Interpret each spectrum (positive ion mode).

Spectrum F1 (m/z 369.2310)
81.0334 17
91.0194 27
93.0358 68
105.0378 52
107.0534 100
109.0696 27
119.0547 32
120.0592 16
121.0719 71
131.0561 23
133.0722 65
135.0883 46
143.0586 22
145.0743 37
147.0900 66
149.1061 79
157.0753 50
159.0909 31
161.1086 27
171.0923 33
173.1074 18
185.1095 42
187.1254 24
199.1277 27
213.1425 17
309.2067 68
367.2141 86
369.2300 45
Fragments with one fitting formula: 173.1074 C11H13N2+, 171.0923 C11H11N2+, 81.0334 C5H5O+. Observed at 6.7 min.

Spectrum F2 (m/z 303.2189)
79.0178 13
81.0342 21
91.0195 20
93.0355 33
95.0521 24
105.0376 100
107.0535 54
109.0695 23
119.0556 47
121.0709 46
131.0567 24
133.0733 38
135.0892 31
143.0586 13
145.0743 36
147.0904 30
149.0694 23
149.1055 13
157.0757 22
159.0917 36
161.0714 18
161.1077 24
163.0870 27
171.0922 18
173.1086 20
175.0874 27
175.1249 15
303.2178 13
Fragments with one fitting formula: 171.0922 C11H11N2+, 161.1077 C10H13N2+, 159.0917 C10H11N2+, 157.0757 C10H9N2+, 79.0178 C5H3O+. Observed at 6.8 min.

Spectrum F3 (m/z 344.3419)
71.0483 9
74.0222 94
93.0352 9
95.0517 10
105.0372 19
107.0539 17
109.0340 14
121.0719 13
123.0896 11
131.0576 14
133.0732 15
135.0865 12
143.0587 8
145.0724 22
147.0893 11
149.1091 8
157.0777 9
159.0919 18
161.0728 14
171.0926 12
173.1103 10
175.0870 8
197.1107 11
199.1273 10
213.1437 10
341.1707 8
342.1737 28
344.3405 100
No confident match or formula. Observed at 6.8 min.

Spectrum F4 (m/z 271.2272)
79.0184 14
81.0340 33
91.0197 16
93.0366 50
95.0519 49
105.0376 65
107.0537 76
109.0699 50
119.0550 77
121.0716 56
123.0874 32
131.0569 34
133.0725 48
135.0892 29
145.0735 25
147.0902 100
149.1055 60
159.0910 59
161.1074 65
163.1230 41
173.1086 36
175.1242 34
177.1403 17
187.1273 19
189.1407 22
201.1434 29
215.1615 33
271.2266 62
Not annotated. Observed at 6.8 min.

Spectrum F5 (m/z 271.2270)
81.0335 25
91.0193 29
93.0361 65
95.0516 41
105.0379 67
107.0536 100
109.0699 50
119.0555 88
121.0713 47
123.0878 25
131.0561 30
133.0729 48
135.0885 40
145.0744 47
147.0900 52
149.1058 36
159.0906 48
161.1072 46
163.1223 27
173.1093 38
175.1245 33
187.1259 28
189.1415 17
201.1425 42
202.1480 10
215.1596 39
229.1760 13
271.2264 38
No confident match or formula. Observed at 6.8 min.

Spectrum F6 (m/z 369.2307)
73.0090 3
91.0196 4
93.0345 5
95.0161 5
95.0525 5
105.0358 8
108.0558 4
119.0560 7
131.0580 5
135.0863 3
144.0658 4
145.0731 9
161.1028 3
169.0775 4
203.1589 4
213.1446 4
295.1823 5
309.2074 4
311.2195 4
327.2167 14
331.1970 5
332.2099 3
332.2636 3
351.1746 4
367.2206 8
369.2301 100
Fragments with one fitting formula: 144.0658 C6H10NO3+, 108.0558 C5H6N3+. Observed at 7.0 min.

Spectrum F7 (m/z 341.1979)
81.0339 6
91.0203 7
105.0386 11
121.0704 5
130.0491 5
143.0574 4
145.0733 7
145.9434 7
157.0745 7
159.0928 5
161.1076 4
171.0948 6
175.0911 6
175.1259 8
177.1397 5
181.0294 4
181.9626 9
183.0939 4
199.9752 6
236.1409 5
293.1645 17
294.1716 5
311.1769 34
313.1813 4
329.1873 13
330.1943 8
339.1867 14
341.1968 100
Fragments with one fitting formula: 161.1076 C10H13N2+, 81.0339 C5H5O+. Observed at 7.0 min.

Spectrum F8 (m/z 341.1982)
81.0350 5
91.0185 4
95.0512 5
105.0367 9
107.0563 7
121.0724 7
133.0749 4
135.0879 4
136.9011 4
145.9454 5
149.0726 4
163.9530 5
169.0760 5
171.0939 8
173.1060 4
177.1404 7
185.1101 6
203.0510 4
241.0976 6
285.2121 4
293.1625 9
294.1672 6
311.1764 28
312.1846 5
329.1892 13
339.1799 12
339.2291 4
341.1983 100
No annotation. Observed at 7.0 min.

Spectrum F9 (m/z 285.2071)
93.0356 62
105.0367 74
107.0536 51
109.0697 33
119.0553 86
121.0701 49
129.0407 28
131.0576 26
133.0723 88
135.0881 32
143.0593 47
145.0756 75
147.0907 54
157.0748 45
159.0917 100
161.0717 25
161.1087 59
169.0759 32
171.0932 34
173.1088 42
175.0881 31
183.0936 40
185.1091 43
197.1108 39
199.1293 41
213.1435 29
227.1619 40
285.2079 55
Fragments with one fitting formula: 159.0917 C10H11N2+, 145.0756 C9H9N2+. Observed at 7.1 min.

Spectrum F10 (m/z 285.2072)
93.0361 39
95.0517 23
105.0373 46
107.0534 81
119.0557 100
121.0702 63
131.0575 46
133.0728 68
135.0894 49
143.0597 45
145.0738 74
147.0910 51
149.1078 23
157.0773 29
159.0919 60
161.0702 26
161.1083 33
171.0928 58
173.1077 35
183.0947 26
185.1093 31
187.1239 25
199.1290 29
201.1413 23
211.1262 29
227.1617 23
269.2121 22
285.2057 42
Fragments with one fitting formula: 173.1077 C11H13N2+, 159.0919 C10H11N2+, 149.1078 C9H13N2+. Observed at 7.1 min.

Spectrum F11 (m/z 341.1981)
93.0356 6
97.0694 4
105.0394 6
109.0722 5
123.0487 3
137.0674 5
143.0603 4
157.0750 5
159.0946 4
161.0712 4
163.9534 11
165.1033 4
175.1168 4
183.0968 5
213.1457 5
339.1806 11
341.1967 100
Best ion formula, uncertain: C18H29O6+. May be an in-source fragment. Observed at 7.2 min.

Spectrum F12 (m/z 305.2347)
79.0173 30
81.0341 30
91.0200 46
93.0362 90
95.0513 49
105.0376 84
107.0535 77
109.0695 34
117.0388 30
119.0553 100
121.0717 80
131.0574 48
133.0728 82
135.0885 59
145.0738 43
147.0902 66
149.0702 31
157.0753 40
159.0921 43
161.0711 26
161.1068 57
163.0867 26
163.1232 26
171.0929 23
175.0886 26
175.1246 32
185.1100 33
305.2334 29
Fragments with one fitting formula: 163.1232 C10H15N2+, 161.1068 C10H13N2+, 159.0921 C10H11N2+, 81.0341 C5H5O+, 79.0173 C5H3O+. Observed at 7.2 min.

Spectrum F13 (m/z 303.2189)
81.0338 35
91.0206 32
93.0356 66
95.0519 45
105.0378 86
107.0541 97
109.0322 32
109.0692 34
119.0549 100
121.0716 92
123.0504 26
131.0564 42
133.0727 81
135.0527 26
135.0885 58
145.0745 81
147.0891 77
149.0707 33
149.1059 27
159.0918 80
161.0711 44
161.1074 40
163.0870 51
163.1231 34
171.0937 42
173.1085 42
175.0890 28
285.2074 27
Mass differences fit H2O to 285.2074. Fragments with one fitting formula: 163.1231 C10H15N2+, 161.1074 C10H13N2+, 159.0918 C10H11N2+, 81.0338 C5H5O+. Observed at 7.3 min.

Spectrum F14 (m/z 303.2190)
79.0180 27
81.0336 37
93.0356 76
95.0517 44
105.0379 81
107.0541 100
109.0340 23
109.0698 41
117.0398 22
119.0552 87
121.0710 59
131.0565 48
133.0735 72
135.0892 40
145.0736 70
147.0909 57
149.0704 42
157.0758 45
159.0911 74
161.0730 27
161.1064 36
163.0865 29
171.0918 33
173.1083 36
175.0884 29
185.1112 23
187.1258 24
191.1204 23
Fragments with one fitting formula: 171.0918 C11H11N2+, 159.0911 C10H11N2+, 157.0758 C10H9N2+, 81.0336 C5H5O+, 79.0180 C5H3O+. Observed at 7.3 min.

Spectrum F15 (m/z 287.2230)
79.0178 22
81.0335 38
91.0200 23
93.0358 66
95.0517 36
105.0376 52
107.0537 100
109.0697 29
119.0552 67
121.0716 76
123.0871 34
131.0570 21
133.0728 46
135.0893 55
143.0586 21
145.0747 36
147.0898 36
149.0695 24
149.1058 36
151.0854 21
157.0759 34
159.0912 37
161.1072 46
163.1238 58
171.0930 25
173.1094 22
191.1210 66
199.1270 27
Fragments with one fitting formula: 161.1072 C10H13N2+, 159.0912 C10H11N2+, 157.0759 C10H9N2+, 81.0335 C5H5O+, 79.0178 C5H3O+. Observed at 7.3 min.

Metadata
Sample origin: Sarcophyton glaucum
Instrument: maXis
Preparation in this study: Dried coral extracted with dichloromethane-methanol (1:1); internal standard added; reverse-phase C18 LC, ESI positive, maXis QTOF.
This injection: genotype: clade F; extract: dichloromethane-methanol (1:1); material: soft coral tissue, dried; latitude and longitude as deposited: 7.21 N, 134.38 E; method: C18 reverse phase, ESI positive, maXis
Project: Sarcophyton coral samples from Palau
Keywords: coral
